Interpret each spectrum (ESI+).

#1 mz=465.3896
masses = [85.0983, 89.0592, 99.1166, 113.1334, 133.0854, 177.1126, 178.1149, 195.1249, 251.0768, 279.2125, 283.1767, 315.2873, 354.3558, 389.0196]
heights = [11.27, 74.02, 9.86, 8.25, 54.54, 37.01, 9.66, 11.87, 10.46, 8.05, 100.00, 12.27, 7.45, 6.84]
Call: Fragments with one fitting formula: 99.1166 C7H15+, 89.0592 C4H9O2+. Often a marker: 89.0592 (polyethylene glycol unit); isomers are possible. No formula scored well. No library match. Retention 401 s.

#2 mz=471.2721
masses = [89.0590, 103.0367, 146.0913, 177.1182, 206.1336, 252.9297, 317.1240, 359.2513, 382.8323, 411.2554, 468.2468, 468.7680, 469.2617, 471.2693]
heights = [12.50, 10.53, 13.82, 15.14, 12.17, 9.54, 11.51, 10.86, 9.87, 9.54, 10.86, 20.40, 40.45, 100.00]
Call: Fragments with one fitting formula: 89.0590 C4H9O2+. Often a marker: 89.0590 (polyethylene glycol unit); isomers are possible. No formula scored well. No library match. Retention 216 s.

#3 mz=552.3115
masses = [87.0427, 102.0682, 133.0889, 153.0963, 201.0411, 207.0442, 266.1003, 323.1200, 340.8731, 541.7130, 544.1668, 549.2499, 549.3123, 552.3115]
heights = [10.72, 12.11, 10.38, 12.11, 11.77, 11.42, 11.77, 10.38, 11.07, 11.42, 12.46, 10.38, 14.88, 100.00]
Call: Tentative composition C27H47NNaO9+. This ion alone may not settle the call. Retention 215 s.

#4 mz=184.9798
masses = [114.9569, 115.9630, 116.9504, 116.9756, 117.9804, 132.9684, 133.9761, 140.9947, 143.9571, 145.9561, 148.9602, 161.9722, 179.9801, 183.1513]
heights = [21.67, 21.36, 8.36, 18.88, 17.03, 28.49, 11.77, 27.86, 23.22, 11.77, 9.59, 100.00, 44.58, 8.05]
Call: Reads as inorganic or metal-containing ion. Retention 623 s.
